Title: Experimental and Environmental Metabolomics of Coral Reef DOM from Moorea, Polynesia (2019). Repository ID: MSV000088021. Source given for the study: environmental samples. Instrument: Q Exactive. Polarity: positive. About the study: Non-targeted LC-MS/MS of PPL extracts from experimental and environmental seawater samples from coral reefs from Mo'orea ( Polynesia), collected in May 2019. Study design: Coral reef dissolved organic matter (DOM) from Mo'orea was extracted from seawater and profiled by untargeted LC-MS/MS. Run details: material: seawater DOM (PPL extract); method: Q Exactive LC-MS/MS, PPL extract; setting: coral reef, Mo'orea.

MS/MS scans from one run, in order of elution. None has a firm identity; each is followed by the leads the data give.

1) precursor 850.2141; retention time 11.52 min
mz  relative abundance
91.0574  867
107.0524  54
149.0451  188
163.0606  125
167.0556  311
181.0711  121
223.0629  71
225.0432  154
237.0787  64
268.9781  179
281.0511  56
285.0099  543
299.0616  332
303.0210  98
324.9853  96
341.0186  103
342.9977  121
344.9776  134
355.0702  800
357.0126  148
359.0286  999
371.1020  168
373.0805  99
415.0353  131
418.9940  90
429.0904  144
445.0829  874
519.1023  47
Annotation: Reads as siloxane background ion. Confidence 0.95.

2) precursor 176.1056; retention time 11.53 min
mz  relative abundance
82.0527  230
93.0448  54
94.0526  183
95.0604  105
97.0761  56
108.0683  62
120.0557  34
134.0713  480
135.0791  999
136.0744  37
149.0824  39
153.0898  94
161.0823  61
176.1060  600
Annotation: Small ions: 161.0823 C8H9N4+, 134.0713 C7H8N3+.

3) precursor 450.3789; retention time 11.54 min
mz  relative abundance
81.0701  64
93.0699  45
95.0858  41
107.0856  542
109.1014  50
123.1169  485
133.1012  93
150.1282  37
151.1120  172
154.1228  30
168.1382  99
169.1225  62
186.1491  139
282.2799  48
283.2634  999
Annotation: Likely formula C24H48O6 ([M+NH4]+, ion C24H52NO6+). Class: Fatty Acyls. Confidence 0.93.
Peaks:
  81.0701: C6H9+
  93.0699: C7H9+
  95.0858: C7H11+
  107.0856: C8H11+
  109.1014: C8H13+
  123.1169: C9H15+
  133.1012: C10H13+
  151.1120: C10H15O+
  168.1382: C10H18NO+
  169.1225: C10H17O2+
  186.1491: C10H20NO2+
Structure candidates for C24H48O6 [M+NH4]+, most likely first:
  47% 2-[2-[2-(2-hydroxyethoxy)ethoxy]ethoxy]ethyl hexadecanoate, CCCCCCCCCCCCCCCC(=O)OCCOCCOCCOCCO
  53% none of these

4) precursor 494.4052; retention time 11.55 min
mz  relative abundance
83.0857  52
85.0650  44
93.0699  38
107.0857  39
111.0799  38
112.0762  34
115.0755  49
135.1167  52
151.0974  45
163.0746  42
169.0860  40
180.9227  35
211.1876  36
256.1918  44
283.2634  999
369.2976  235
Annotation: Composition C26H56NO7+; not identified further. A better scan would help confirm this. Much of the strong signal is not assigned to this ion.

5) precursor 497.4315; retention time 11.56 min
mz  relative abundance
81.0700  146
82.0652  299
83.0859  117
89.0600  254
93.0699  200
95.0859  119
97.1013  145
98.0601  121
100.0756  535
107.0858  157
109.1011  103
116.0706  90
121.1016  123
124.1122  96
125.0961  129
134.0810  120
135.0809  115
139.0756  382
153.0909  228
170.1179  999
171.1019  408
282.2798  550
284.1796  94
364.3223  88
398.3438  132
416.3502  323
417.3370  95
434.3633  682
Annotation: Tentative formulas, best first: C29H57N2O4+, score 0.80. Assuming C29H57N2O4+: assigned ions: 434.3633 C27H48NO3+, 364.3223 C23H42NO2+, 282.2798 C18H36NO+, 171.1019 C9H15O3+, 170.1179 C9H16NO2+, 153.0909 C9H13O2+, 139.0756 C8H11O2+, 135.0809 C9H11O+, 134.0810 C5H12NO3+, 125.0961 C8H13O+, 124.1122 C8H14N+, 121.1016 C9H13+, 116.0706 C5H10NO2+, 109.1011 C8H13+, 107.0858 C8H11+, 100.0756 C5H10NO+, 98.0601 C5H8NO+, 97.1013 C7H13+, 95.0859 C7H11+, 93.0699 C7H9+, 83.0859 C6H11+, 82.0652 C5H8N+, 81.0700 C6H9+.

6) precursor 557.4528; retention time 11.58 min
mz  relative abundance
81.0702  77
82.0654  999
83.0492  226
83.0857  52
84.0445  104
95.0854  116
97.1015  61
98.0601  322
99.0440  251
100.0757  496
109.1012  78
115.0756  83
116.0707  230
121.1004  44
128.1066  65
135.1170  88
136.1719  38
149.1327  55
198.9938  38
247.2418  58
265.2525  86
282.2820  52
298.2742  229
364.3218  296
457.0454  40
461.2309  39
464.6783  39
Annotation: Best ion formula, uncertain: C31H61N2O6+. Confidence 0.75.
Peaks:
  81.0702: C6H9+
  82.0654: C5H8N+
  83.0492: C5H7O+
  83.0857: C6H11+
  84.0445: C4H6NO+
  95.0854: C7H11+
  97.1015: C7H13+
  98.0601: C5H8NO+
  99.0440: C5H7O2+
  100.0757: C5H10NO+
  109.1012: C8H13+
  115.0756: C6H11O2+
  116.0707: C5H10NO2+
  121.1004: C9H13+
  128.1066: C7H14NO+
  135.1170: C10H15+
  149.1327: C11H17+
  247.2418: C18H31+
  265.2525: C18H33O+
  298.2742: C18H36NO2+
  364.3218: C23H42NO2+

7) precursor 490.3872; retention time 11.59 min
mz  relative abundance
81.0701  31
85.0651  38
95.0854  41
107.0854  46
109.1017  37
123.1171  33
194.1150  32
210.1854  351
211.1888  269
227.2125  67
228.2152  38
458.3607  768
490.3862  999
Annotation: Best ion formula, uncertain: C28H53NNaO4+. Another ion of the same compound would help confirm this. Confidence 0.87.
Peaks:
  81.0701: C6H9+
  85.0651: C5H9O+
  95.0854: C7H11+
  107.0854: C8H11+
  109.1017: C8H13+
  123.1171: C9H15+
  194.1150: C9H17NNaO2+
  210.1854: C13H24NO+
  458.3607: C27H49NNaO3+
  490.3862: precursor

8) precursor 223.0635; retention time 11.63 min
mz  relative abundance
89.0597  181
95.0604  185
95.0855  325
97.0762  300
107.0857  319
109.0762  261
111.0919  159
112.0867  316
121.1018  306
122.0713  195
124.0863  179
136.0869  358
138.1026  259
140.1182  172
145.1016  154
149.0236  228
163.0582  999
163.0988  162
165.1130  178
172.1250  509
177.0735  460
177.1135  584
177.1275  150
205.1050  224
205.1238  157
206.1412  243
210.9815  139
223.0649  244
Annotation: Small ions: 136.0869 C7H10N3+, 122.0713 C6H8N3+, 111.0919 C6H11N2+, 109.0762 C6H9N2+, 107.0857 C8H11+, 97.0762 C5H9N2+, 95.0855 C7H11+, 95.0604 C5H7N2+, 89.0597 C4H9O2+.
